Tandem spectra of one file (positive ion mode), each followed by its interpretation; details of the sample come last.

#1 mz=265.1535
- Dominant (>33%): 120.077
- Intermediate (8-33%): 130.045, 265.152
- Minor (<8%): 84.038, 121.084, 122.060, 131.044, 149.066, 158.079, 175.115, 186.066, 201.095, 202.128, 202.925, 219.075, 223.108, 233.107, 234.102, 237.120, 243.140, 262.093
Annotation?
Likely formula C14H20N2O3 ([M+H]+, ion C14H21N2O3+). Retention 127 s.
Candidates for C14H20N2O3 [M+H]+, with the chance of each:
- Phenylalanylvaline, CC(C)C(NC(=O)C(N)Cc1ccccc1)C(=O)O 0.14
- none of these 0.86
Peaks:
- 265.152 C14H21N2O3+ precursor
- 237.120 C12H17N2O3+ loss of C2H4
- 223.108 C11H15N2O3+ loss of C3H6
- 158.079 C7H12NO3+ loss of C7H9N
- 131.044 C4H7N2O3+ loss of C10H14
- 122.060 C7H8NO+ loss of C7H13NO2

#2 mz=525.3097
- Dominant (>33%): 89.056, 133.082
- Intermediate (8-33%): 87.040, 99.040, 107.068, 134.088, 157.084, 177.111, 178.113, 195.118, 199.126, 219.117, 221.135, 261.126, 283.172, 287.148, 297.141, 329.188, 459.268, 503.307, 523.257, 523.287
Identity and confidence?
By mass alone: 107.068 C4H11O3+. Retention 180 s.

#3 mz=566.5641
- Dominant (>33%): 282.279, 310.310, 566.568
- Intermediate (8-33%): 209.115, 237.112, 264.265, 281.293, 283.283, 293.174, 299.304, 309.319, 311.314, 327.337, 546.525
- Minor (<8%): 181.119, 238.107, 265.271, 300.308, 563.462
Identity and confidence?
[M+H]+ of C36H72N2O2; a weak lead is N-[2-(hexadecanoylamino)ethyl]octadecanamide, CCCCCCCCCCCCCCCCCC(=O)NCCNC(=O)CCCCCCCCCCCCCCC or something close to it. The selected precursor is its M+1 isotope peak. Retention 443 s.

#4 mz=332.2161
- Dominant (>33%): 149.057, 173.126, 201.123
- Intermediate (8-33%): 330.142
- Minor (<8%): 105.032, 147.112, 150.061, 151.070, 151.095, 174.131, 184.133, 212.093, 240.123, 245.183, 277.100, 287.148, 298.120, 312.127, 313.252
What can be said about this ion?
Best ion formula, uncertain: C15H30N3O5+. The call may need more than this one scan. Retention 149 s.
Candidates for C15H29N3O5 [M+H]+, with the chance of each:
- Ser-Leu-Leu, CC(C)CC(NC(=O)C(CC(C)C)NC(=O)C(N)CO)C(=O)O 0.08
- Ser-Ile-Leu, CCC(C)C(NC(=O)C(N)CO)C(=O)NC(CC(C)C)C(=O)O 0.03
- none of these 0.89
Peaks:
- 245.183 C12H25N2O3+ loss of C3H5NO2
- 240.123 C12H18NO4+ loss of C3H12N2O
- 201.123 C9H17N2O3+ loss of C6H13NO2
- 184.133 C10H18NO2+ loss of C5H12N2O3
- 173.126 C8H17N2O2+ loss of C7H13NO3
- 151.095 C6H15O4+ loss of C9H15N3O
- 151.070 C4H11N2O4+ loss of C11H19NO
- 147.112 C6H15N2O2+ loss of C9H15NO3
- 105.032 C7H5O+

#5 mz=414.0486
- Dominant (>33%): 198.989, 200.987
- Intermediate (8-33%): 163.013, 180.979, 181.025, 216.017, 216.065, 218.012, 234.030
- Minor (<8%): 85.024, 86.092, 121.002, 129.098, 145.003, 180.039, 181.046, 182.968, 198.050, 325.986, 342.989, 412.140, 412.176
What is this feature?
[M+NH4]+ of C12H19Cl3O8; a weak lead is Sucralose, OCC1OC(OC2(CCl)OC(CCl)C(O)C2O)C(O)C(O)C1Cl or something close to it. Another ion of the same compound would help confirm this. Retention 142 s.
Peaks:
- 342.989 C12H14Cl3O5+ loss of H9NO3
- 234.030 C6H14Cl2NO4+ loss of C6H9ClO4
- 218.012 C9H10Cl2NO+ loss of C3H13ClO7
- 216.017 C6H12Cl2NO3+ loss of C6H11ClO5
- 200.987 C9H7Cl2O+
- 198.989 C6H9Cl2O3+
- 198.050 C6H13ClNO4+
- 182.968 C4H4ClO6+
- 181.025 C6H10ClO4+
- 180.979 C6H7Cl2O2+

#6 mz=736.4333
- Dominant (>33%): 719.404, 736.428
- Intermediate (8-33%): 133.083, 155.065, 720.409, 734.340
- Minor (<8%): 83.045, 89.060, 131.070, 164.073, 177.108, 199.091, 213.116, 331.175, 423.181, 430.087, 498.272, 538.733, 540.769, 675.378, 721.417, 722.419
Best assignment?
Neutral losses: NH3 to 719.404. By mass alone: 89.060 C4H9O2+. Retention 163 s.

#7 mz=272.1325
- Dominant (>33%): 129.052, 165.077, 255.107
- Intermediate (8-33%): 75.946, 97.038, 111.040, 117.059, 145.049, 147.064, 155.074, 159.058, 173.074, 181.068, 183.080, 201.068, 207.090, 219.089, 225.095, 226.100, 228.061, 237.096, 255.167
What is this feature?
Neutral losses: NH3 to 255.107, H2O + NH3 to 237.096. Retention 18 s.

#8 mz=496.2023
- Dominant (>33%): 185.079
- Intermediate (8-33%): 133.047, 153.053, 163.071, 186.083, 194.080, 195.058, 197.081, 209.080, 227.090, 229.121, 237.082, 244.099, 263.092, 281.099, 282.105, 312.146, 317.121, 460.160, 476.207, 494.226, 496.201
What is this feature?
[M+NH4]+ of C20H30O13; a weak lead is Kelampayoside A, COc1cc(OC2OC(COC3OCC(O)(CO)C3O)C(O)C(O)C2O)cc(OC)c1OC or something close to it. Retention 137 s.
Candidates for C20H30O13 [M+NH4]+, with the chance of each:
- COc1cc(OC2OC(COC3OCC(O)C(O)C3O)C(O)C(O)C2O)cc(OC)c1OC 0.14
- Kelampayoside A, COc1cc(OC2OC(COC3OCC(O)(CO)C3O)C(O)C(O)C2O)cc(OC)c1OC 0.11
- none of these 0.75
Peaks:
- 496.201 C20H34NO13+ precursor
- 317.121 C14H21O8+ loss of C6H13NO5
- 263.092 C14H15O5+
- 229.121 C15H17O2+
- 227.090 C11H15O5+
- 209.080 C11H13O4+
- 197.081 C10H13O4+
- 194.080 C10H12NO3+
- 185.079 C9H13O4+
- 153.053 C8H9O3+

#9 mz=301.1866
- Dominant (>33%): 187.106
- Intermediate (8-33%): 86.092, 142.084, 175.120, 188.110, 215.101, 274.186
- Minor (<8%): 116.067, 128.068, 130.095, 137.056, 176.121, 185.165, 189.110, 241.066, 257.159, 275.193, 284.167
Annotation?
Ranked ion formulas (unconfirmed): C13H25N4O4+ (56% of fragment height). Retention 133 s.

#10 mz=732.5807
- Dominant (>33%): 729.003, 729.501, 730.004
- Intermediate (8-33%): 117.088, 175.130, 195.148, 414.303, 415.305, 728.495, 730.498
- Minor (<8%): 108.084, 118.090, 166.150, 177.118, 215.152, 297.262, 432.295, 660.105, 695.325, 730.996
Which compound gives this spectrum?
Likely formula C44H77NO7 ([M+H]+, ion C44H78NO7+). Some main peaks are unassigned, so the spectrum may be mixed. Retention 356 s.

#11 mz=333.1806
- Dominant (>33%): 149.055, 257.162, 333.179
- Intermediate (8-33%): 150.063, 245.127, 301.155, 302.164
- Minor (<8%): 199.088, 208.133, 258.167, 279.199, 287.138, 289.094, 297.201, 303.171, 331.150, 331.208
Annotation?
Best ion formula, uncertain: C18H25N2O4+. Retention 190 s.
Peaks:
- 333.179 C18H25N2O4+ precursor
- 303.171 C17H23N2O3+ loss of CH2O
- 301.155 C17H21N2O3+ loss of CH4O
- 287.138 C16H19N2O3+ loss of C2H6O
- 257.162 C16H21N2O+ loss of C2H4O3
- 245.127 C14H17N2O2+ loss of C4H8O2
- 208.133 C12H18NO2+ loss of C6H7NO2
- 199.088 C12H11N2O+ loss of C6H14O3
- 149.055 C4H9N2O4+ loss of C14H16

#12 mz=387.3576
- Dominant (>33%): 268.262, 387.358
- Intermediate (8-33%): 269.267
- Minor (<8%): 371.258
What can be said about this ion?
Likely CCCCCCCCCCCCCC(=O)NCCC[N+](C)(C)CC(O)CO or a close isomer (C22H47N2O3, [M]+). Class: Fatty Acyls. Retention 239 s.
Candidates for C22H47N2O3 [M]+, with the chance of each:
- CCCCCCCCCCCCCC(=O)NCCC[N+](C)(C)CC(O)CO 0.79
- none of these 0.21
Peaks:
- 387.358 C22H47N2O3+ precursor
- 268.262 C17H34NO+ loss of C5H13NO2

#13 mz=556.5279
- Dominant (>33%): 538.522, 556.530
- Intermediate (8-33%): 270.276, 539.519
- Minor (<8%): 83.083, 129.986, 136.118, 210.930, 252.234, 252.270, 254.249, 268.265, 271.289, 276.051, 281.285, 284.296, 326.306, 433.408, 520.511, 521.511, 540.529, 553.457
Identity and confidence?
Likely formula C34H69NO4 ([M+H]+, ion C34H70NO4+). Retention 405 s.
Peaks:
- 556.530 C34H70NO4+ precursor
- 538.522 C34H68NO3+ loss of H2O
- 520.511 C34H66NO2+ loss of 2 H2O
- 326.306 C20H40NO2+
- 284.296 C18H38NO+
- 281.285 C19H37O+
- 270.276 C17H36NO+
- 268.265 C17H34NO+
- 254.249 C16H32NO+
- 252.270 C17H34N+
- 252.234 C16H30NO+

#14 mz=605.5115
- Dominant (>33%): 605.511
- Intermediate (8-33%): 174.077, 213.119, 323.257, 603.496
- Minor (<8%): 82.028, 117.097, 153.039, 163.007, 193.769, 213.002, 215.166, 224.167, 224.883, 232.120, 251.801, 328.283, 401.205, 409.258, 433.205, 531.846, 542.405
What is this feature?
Best ion formula, uncertain: C36H70NaO5+. Another ion of the same compound would help confirm this. Retention 414 s.

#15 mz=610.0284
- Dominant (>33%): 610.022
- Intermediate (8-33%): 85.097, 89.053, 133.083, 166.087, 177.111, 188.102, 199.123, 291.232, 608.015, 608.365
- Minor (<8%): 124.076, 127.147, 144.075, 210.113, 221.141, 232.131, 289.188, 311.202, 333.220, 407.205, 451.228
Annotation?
By mass alone: 144.075 C5H10N3O2+, 127.147 C9H19+. Retention 273 s.

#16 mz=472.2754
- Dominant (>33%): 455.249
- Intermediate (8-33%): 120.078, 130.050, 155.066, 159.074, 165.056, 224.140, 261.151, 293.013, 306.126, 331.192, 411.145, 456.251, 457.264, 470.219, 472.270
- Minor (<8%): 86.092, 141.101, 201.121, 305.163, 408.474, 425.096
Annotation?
Neutral losses: NH3 to 455.249. Retention 146 s.

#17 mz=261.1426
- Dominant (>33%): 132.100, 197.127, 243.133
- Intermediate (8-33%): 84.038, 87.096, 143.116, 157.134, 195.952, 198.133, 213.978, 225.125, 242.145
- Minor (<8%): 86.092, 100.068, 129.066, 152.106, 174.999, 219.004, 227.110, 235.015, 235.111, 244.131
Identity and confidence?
Best ion formula, uncertain: C11H21N2O5+. Retention 45 s.
Candidates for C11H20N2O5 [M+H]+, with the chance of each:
- gamma-Glutamylleucine, CC(C)CC(NC(=O)CCC(N)C(=O)O)C(=O)O 0.23
- none of these 0.77
Peaks:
- 243.133 C11H19N2O4+ loss of H2O
- 225.125 C11H17N2O3+ loss of 2 H2O
- 197.127 C10H17N2O2+ loss of CH2O2 + H2O
- 157.134 C8H17N2O+ loss of C3H4O4
- 152.106 C9H14NO+ loss of C2H7NO4
- 143.116 C7H15N2O+ loss of C4H6O4
- 132.100 C6H14NO2+ loss of C5H7NO3
- 129.066 C5H9N2O2+ loss of C6H12O3

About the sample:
Source: Homo sapiens
Instrument: maXis
Sample: material: feces; clinical group: healthy
Project: DrugMetabolism
Accession: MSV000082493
